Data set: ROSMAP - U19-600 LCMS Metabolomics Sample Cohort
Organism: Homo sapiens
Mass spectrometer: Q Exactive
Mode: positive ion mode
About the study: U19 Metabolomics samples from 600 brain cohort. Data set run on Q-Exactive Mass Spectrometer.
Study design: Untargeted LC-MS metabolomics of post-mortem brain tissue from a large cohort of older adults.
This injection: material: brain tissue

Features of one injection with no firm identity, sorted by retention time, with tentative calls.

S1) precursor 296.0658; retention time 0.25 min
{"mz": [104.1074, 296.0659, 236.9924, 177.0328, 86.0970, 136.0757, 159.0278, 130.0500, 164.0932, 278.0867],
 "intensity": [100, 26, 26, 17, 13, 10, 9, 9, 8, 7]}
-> Mass differences fit C3H9N to 236.9924. Fragment formulas: 236.9924 C5H11KO6P+, 104.1074 C5H14NO+, 86.0970 C5H12N+. Likely Glycero-3-phosphocholine, C[N+](C)(C)CCOP(=O)([O-])OCC(O)CO (C8H20NO6P, [M+K]+). Class: Glycerophospholipids.
Ranked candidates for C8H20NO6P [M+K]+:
  Glycero-3-phosphocholine, C[N+](C)(C)CCOP(=O)([O-])OCC(O)CO (0.86)
  something else (0.14)

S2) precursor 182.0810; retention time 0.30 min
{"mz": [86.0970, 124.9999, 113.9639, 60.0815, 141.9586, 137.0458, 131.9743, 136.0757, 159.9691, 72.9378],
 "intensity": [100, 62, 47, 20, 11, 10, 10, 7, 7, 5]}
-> The ion is C9H12NO3+.

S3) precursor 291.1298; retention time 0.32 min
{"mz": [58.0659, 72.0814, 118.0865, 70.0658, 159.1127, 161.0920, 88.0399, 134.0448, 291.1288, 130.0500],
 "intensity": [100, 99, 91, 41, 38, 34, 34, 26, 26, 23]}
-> Ion C10H19N4O6+, likely [M+H]+ of C10H18N4O6; structure open. Class: Carboxylic acids and derivatives. A better scan would help confirm this.
Ranked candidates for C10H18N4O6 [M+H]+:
  N=C(N)NCCCC(NC(=O)CC(O)C(=O)O)C(=O)O (0.10)
  Argininosuccinic acid, N=C(NCCCC(N)C(=O)O)NC(CC(=O)O)C(=O)O (0.05)
  something else (0.85)

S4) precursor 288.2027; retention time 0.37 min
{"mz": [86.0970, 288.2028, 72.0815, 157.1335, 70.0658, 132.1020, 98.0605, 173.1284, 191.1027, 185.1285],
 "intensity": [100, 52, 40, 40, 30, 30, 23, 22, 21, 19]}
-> Main product ions: 157.1335 C8H17N2O+, 86.0970 C5H12N+, 72.0815 C4H10N+, 70.0658 C4H8N+. Tentative composition C12H26N5O3+. Class: Carboxylic acids and derivatives.

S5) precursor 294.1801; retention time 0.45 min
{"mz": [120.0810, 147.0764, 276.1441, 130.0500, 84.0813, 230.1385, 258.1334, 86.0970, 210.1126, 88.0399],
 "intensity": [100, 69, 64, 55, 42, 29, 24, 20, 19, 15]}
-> Small ions: 147.0764 C5H11N2O3+, 130.0500 C5H8NO3+, 120.0810 C8H10N+.

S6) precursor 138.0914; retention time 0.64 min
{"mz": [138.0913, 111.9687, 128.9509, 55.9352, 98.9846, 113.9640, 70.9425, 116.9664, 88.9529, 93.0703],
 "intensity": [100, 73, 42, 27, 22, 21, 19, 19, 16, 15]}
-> Mass differences fit CH3NO to 93.0703. Tentative composition C8H12NO+. This ion alone may not settle the call. Some main peaks are unassigned, so the spectrum may be mixed.

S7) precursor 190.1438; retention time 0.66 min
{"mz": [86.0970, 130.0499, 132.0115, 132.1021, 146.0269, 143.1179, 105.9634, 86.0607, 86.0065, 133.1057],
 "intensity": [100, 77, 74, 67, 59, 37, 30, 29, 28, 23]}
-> Main product ions: 132.1021 C6H14NO2+, 86.0970 C5H12N+, 86.0607 C4H8NO+. Ion C9H20NO3+, likely [M+H]+ of C9H19NO3; structure open. Some main peaks are unassigned, so the spectrum may be mixed.

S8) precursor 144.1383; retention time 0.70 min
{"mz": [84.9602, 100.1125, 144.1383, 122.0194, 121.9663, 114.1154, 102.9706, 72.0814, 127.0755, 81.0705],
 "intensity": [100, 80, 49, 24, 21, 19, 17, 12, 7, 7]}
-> Assigned ions: 100.1125 C6H14N+, 81.0705 C6H9+, 72.0814 C4H10N+. The ion is C8H18NO+. Some main peaks are unassigned, so the spectrum may be mixed.

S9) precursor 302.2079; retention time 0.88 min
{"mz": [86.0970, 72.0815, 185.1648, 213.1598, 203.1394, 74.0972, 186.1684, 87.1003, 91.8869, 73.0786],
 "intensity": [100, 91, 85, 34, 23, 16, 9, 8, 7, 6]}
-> [M+H]+ of C14H27N3O4; a weak lead is Ile-Val-Ala, CCC(C)C(N)C(=O)NC(C(=O)NC(C)C(=O)O)C(C)C or something close to it.
Ranked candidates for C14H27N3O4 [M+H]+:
  Ile-Val-Ala, CCC(C)C(N)C(=O)NC(C(=O)NC(C)C(=O)O)C(C)C (0.24)
  Val-Ile-Ala, CCC(C)C(NC(=O)C(N)C(C)C)C(=O)NC(C)C(=O)O (0.04)
  Leu-Val-Ala, CC(C)CC(N)C(=O)NC(C(=O)NC(C)C(=O)O)C(C)C (0.03)
  something else (0.69)

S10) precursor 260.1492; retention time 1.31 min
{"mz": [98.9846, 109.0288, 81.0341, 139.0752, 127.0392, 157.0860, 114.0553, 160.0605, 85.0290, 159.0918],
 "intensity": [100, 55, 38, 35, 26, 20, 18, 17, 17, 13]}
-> Fragments: 139.0752 C8H11O2+, 127.0392 C6H7O3+, 109.0288 C6H5O2+, 81.0341 C5H5O+. Tentative composition C12H22NO5+.

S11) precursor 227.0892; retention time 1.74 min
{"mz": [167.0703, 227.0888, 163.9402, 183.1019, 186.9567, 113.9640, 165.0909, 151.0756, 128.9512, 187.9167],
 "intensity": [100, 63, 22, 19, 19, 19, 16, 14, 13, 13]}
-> The ion is C9H16NaO5+. This ion alone may not settle the call.

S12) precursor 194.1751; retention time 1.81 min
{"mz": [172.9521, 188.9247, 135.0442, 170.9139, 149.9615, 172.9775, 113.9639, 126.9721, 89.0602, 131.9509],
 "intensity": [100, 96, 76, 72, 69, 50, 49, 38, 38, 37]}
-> Likely inorganic or metal-containing ion.

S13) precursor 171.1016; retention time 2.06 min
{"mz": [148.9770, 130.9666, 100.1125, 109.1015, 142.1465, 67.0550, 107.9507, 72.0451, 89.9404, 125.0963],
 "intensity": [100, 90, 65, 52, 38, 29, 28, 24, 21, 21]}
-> Mass differences fit CH2O2 to 125.0963. Ion C9H15O3+, likely [M+H]+ of C9H14O3; structure open. Some main peaks are unassigned, so the spectrum may be mixed.

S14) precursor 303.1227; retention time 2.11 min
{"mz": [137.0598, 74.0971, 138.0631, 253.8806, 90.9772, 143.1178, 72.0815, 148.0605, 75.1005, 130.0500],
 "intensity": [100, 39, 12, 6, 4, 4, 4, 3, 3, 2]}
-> Ion C17H19O5+, likely [M+H]+ of C17H18O5; structure open.

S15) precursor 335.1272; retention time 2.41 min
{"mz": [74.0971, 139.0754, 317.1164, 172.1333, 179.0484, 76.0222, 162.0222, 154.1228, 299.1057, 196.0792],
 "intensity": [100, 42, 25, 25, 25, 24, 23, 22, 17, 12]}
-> Mass differences fit H2O to 317.1164, 2 H2O to 299.1057. Assigned ions: 317.1164 C13H21N2O5S+, 172.1333 C9H18NO2+, 139.0754 C8H11O2+, 74.0971 C4H12N+. Ion C13H23N2O6S+, likely [M+H]+ of C13H22N2O6S; structure open.
